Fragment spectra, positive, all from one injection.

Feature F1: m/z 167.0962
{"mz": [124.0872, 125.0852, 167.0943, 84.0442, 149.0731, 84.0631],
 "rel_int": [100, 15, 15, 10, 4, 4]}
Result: Neutral losses: C2H2O to 125.0852. No formula scored well. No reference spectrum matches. It comes off at 10.1 min.

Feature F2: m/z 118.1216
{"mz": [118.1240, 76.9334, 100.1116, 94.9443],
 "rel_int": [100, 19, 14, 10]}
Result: Ion formula C6H16NO+; adduct and structure open. It comes off at 8.6 min.

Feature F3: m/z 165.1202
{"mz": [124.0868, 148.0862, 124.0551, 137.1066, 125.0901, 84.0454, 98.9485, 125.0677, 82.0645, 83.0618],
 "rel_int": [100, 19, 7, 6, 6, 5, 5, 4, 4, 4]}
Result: Ion formula probably C9H14N3+. The selected precursor is its M+1 isotope peak. (p = 0.81). It comes off at 8.6 min.

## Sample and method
Mass spectrometer: impact
Method: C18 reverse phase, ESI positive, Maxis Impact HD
Run type: blank
Project: Malawi Legume Study
